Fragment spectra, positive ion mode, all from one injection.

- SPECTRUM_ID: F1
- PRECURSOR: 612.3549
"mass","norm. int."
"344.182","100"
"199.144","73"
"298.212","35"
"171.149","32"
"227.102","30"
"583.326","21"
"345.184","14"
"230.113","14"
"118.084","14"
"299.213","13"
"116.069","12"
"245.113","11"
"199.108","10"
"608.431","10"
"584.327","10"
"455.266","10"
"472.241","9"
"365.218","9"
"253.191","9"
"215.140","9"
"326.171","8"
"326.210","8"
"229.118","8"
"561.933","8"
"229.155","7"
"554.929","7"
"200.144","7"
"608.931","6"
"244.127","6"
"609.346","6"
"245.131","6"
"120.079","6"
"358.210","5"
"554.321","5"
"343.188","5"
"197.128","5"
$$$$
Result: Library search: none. No confident formula. By mass alone: 118.084 C5H12NO2+, 116.069 C5H10NO2+. RT 6.3 min.

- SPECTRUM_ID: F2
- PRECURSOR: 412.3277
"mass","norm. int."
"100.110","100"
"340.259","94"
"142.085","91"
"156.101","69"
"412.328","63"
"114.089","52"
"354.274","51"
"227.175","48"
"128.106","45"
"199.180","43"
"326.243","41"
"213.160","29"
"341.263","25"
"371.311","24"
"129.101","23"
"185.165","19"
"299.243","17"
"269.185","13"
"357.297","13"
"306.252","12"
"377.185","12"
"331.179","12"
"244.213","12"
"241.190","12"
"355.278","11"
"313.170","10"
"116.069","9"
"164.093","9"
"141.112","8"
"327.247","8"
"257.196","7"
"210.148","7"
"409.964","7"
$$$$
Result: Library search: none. No confident formula. By mass alone: 116.069 C5H10NO2+, 100.110 C6H14N+. RT 6.4 min.

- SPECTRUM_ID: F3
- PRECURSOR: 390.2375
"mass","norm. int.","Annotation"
"129.101","100",""
"257.197","16",""
"112.074","15","C6H10NO+"
"115.085","14","C5H11N2O+"
"120.079","12","C8H10N+"
"95.084","11","C7H11+"
"385.292","9",""
"188.143","8","C13H18N+"
"109.100","8","C8H13+"
"116.069","7","C5H10NO2+"
"378.283","7",""
"205.133","6","C12H17N2O+"
"195.148","6","C11H19N2O+"
"222.161","5",""
"164.094","5",""
"385.793","5",""
"123.115","5","C9H15+"
"101.105","5","C5H13N2+"
"97.099","5","C7H13+"
"130.104","5",""
"277.157","5","C20H21O+"
"240.171","4",""
"376.779","4",""
"294.892","4",""
"127.085","4","C6H11N2O+"
"383.771","4",""
"369.769","4",""
"199.145","4","C15H19+"
"114.088","4",""
"285.190","4",""
"136.074","4",""
"292.263","4",""
"96.079","4",""
"370.277","4",""
"132.079","4",""
"368.283","3",""
$$$$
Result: Tentative composition C21H32N3O4+. A better scan would help confirm this. Estimated probability 0.76. RT 6.4 min.

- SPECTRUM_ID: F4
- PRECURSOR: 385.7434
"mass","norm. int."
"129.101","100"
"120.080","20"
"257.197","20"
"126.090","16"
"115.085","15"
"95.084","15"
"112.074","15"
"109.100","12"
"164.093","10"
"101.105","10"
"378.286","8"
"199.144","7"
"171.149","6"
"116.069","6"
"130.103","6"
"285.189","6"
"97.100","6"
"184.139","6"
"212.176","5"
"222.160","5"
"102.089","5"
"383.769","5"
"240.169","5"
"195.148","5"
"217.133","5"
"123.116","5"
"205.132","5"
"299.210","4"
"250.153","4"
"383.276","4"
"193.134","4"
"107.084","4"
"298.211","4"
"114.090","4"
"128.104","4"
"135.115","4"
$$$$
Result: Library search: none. No confident formula. By mass alone: 171.149 C9H19N2O+, 116.069 C5H10NO2+, 115.085 C5H11N2O+, 101.105 C5H13N2+, 97.100 C7H13+. RT 6.4 min.

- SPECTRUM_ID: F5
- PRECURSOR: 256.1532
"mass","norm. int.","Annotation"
"123.115","100","C9H15+"
"158.154","88","C9H20NO+ (C4H2O3 lost)"
"95.083","73","C7H11+"
"164.093","73",""
"99.006","72","C4H3O3+"
"129.101","48",""
"120.078","48","C8H10N+"
"147.115","46","C11H15+"
"105.068","42","C8H9+"
"97.100","30","C7H13+"
"107.084","27","C8H11+"
"135.116","25","C10H15+"
"98.023","24","C4H4NO2+"
"97.064","24","C6H9O+"
"103.052","23","C8H7+"
"121.099","22","C9H13+"
"131.083","22","C10H11+"
"119.083","18","C9H11+"
"161.133","18","C12H17+ (CH5NO4 lost)"
"117.068","16","C9H9+"
"95.047","16","C6H7O+"
"102.089","15","C5H12NO+"
"133.101","14","C10H13+"
"165.096","13",""
"129.067","13","C10H9+"
"123.079","12","C8H11O+"
"145.098","12","C11H13+"
"109.100","11","C8H13+"
"124.118","11",""
"137.095","10","C9H13O+"
"159.158","10",""
"125.094","10","C8H13O+"
"116.034","9","C4H6NO3+"
"148.120","9",""
"182.108","8",""
"104.056","8",""
$$$$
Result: Likely formula C13H21NO4 ([M+H]+, ion C13H22NO4+). Estimated probability 0.81. RT 6.5 min.

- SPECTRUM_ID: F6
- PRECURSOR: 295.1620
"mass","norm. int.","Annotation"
"129.101","100",""
"155.041","33","C4H8N2NaO3+"
"95.084","20",""
"257.197","19",""
"295.162","18","C13H24N2NaO4+ (precursor)"
"130.105","17",""
"220.087","16",""
"109.100","12","C8H13+"
"195.148","11","C11H19N2O+"
"112.074","10",""
"240.170","9",""
"205.132","9",""
"115.085","9","C5H11N2O+"
"101.106","8","C5H13N2+"
"130.085","7","C6H12NO2+"
"119.084","7","C9H11+"
"192.093","7",""
"223.144","7","C12H19N2O2+ (CH5NaO2 lost)"
"96.079","7","C6H10N+"
"156.100","6",""
"138.016","6",""
"164.093","6",""
"135.115","6","C10H15+"
"121.098","6",""
"111.090","6","C6H11N2+"
"222.160","5",""
"258.201","5",""
"142.085","5","C7H12NO2+"
"105.068","5",""
"191.083","5",""
"102.089","5","C5H12NO+"
"278.135","5","C13H21NNaO4+ (NH3 lost)"
"126.091","4","C7H12NO+"
"139.083","4","C5H12N2NaO+"
"107.084","4",""
"147.113","4",""
$$$$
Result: Likely formula C13H24N2O4 ([M+Na]+, ion C13H24N2NaO4+). Class: Carboxylic acids and derivatives. A better scan would help confirm this. Estimated probability 0.91. RT 6.5 min.
Chance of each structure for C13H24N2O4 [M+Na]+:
- 10% CC(C)CCCCCC(=O)NC(CC(N)=O)C(=O)O (in silico)
- 5% Asn-C9:0, CCCCCCCCC(=O)NC(CC(N)=O)C(=O)O (in silico)
- 85% other

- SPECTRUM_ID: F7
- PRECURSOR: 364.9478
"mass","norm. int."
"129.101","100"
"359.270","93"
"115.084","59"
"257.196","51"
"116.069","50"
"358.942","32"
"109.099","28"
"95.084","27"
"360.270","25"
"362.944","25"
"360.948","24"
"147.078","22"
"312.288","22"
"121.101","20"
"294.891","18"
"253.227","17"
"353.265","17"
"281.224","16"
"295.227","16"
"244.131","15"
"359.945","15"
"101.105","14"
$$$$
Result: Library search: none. No confident formula. By mass alone: 121.101 C9H13+, 116.069 C5H10NO2+, 115.084 C5H11N2O+, 101.105 C5H13N2+. RT 6.5 min.

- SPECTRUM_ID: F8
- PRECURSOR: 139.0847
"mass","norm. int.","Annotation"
"110.059","100","C6H8NO+ (CH3N lost)"
"139.085","67","C7H11N2O+ (precursor)"
"96.045","21","C5H6NO+ (C2H5N lost)"
"105.044","14","C6H5N2+ (CH6O lost)"
"122.059","11","C7H8NO+ (NH3 lost)"
"127.942","9",""
"120.042","9",""
"122.083","7",""
"112.085","7",""
"126.963","7",""
"134.944","6",""
"111.086","5",""
"114.948","5",""
"106.063","4",""
$$$$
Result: Tentative composition C7H11N2O+. Estimated probability 0.55. RT 6.6 min.

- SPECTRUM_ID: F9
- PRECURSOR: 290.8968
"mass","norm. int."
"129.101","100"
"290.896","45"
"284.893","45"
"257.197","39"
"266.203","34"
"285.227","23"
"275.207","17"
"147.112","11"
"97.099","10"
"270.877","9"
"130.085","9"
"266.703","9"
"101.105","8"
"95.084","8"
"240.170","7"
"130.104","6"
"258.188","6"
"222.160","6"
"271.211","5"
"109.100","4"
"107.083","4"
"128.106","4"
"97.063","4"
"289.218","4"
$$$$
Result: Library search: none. No confident formula. RT 6.6 min.

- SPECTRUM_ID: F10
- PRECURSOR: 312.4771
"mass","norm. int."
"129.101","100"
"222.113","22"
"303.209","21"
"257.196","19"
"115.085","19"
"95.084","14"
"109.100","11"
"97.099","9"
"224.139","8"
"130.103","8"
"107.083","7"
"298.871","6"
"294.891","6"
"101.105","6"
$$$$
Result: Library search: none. No confident formula. By mass alone: 101.105 C5H13N2+, 97.099 C7H13+. RT 6.6 min.

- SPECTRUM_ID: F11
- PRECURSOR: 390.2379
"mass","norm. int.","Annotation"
"129.101","100",""
"188.143","29","C13H18N+"
"257.197","22","C17H25N2+"
"277.155","21",""
"120.079","21","C8H10N+"
"385.292","20",""
"95.083","17","C7H11+"
"112.074","16","C6H10NO+"
"132.080","15","C9H10N+"
"115.085","13","C5H11N2O+"
"164.095","12",""
"149.023","11","C8H5O3+"
"116.069","10","C5H10NO2+"
"241.134","10",""
"231.149","9","C14H19N2O+"
"222.159","8",""
"245.162","7","C15H21N2O+"
"240.168","7","C12H22N3O2+"
"205.131","6","C12H17N2O+"
"105.068","6","C8H9+"
"97.100","5","C7H13+"
"109.100","5","C8H13+"
"126.089","5","C7H12NO+"
"386.293","5",""
"189.146","5",""
"102.090","5","C5H12NO+"
"151.086","5","C8H11N2O+"
"368.265","5",""
"212.172","5","C11H22N3O+"
"153.101","5","C8H13N2O+"
"101.107","5","C5H13N2+"
"130.064","4","C9H8N+"
"267.181","4",""
"376.773","4",""
"220.087","4",""
"285.194","4",""
$$$$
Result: Tentative composition C21H32N3O4+. A better scan would help confirm this. Estimated probability 0.74. RT 6.8 min.

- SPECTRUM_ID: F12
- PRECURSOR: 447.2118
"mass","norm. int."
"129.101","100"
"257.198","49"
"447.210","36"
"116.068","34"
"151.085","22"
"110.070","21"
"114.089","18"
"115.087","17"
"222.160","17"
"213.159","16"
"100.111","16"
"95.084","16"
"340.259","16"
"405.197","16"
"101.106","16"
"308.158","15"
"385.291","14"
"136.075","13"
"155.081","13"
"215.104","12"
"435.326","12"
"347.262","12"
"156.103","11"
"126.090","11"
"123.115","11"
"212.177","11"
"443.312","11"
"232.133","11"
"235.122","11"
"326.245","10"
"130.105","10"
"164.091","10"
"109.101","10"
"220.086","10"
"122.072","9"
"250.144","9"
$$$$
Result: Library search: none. Ranked ion formulas (unconfirmed): C24H32KN4O2+, score 0.54. Top candidate: [M+K]+ of C24H32N4O2. Assuming C24H32KN4O2+: fragments: 405.197 C22H30KN4O+, 326.245 C22H32NO+, 257.198 C17H25N2+, 235.122 C16H15N2+, 232.133 C14H18NO2+, 215.104 C14H15O2+, 151.085 C8H11N2O+, 136.075 C8H10NO+, 126.090 C7H12NO+, 123.115 C9H15+, 116.068 C5H10NO2+, 115.087 C5H11N2O+, 114.089 C6H12NO+, 110.070 C5H8N3+, 109.101 C8H13+, 101.106 C5H13N2+, 100.111 C6H14N+, 95.084 C7H11+. Losses from the precursor: C2H2O to 405.197. RT 6.8 min.

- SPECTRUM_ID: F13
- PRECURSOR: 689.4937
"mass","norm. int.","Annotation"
"326.243","100",""
"439.328","40",""
"327.247","18",""
"213.159","18",""
"196.133","15","C11H18NO2+"
"440.330","11",""
"552.411","10",""
"185.165","9","C10H21N2O+"
"553.416","4",""
"142.086","3",""
$$$$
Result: Likely formula C37H64N6O6 ([M+H]+, ion C37H65N6O6+). Estimated probability 0.71. RT 6.8 min.
Chance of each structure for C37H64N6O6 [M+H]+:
- 8% CNC(C(=O)NC(C(=O)N(C)C(C(=O)N(C)C(C(=O)N(C)C(C(=O)NCCc1ccc(O)cc1)C(C)C)C(C)C)C(C)C)C(C)C)C(C)C
- 7% CNC(C(=O)NC(C(=O)N(C)C(C(=O)N(C)C(C(=O)N(C)C(C(=O)NCC(O)c1ccccc1)C(C)C)C(C)C)C(C)C)C(C)C)C(C)C
- 5% CNC(C(=O)NC(C(=O)N(C)C(C(=O)N(C)C(C(=O)N(C)C(C(=O)NCCc1ccccc1O)C(C)C)C(C)C)C(C)C)C(C)C)C(C)C (in silico)
- 3% CNC(C(=O)NC(C(=O)N(C)C(C(=O)N(C)C(C(=O)N(C)C(C(=O)NCCc1cccc(O)c1)C(C)C)C(C)C)C(C)C)C(C)C)C(C)C (in silico)
- 77% other

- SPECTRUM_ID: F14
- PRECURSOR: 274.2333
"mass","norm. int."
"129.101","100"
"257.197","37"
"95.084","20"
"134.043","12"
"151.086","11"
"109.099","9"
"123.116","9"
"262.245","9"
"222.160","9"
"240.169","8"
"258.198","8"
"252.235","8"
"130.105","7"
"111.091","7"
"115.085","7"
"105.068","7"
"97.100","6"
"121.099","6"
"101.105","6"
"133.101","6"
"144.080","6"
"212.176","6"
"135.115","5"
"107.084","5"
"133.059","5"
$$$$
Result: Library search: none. No confident formula. RT 6.9 min.

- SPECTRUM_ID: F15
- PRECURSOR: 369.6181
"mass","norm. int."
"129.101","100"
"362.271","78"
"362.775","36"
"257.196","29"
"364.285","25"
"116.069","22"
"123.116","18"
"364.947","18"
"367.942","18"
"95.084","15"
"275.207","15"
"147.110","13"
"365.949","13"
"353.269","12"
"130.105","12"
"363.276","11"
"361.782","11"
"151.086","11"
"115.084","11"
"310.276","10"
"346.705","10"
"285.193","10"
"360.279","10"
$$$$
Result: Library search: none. No confident formula. By mass alone: 123.116 C9H15+, 116.069 C5H10NO2+, 115.084 C5H11N2O+. RT 6.9 min.

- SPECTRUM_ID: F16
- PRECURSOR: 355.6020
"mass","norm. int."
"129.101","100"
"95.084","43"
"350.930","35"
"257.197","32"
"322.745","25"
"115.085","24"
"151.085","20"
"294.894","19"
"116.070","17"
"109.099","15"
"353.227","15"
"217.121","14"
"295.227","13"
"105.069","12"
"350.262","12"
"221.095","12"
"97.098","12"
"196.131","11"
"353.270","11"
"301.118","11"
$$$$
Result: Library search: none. No confident formula. By mass alone: 116.070 C5H10NO2+, 115.085 C5H11N2O+. RT 6.9 min.

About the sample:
Organism or sample type: Xenorhabdus
Acquired on: impact
Preparation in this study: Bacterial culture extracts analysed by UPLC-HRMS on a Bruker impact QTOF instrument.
Study: Xenorhabdus Photorhabdus GoetheUni
